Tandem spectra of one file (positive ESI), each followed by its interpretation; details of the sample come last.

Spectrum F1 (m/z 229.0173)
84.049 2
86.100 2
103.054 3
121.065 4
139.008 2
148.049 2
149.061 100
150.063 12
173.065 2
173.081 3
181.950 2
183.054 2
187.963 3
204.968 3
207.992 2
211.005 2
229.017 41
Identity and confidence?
Mass differences fit SO3 to 149.061. Ranked ion formulas (unconfirmed): C10H11ClO2P+ 0.15; C9H9O5S+ 0.11. It comes off at 3.4 min.

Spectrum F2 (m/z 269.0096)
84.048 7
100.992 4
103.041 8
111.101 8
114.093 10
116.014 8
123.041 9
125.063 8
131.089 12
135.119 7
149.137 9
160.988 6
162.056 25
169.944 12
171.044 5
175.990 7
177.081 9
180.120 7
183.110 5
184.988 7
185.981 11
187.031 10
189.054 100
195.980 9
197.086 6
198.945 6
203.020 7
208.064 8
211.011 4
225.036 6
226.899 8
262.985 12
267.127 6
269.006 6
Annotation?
Mass differences fit SO3 to 189.054. It comes off at 3.4 min.

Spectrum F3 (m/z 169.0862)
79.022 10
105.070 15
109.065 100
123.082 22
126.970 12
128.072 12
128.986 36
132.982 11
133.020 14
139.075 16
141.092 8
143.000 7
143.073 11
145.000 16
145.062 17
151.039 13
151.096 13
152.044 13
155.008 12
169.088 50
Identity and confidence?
Best ion formula, uncertain: C9H13O3+. It comes off at 3.4 min.

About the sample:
Species: Mus musculus
MS platform: maXis 4G
Extract: methanol
Material: peripheral blood plasma
Dose: undiluted
Setting: specific-pathogen-free
Study: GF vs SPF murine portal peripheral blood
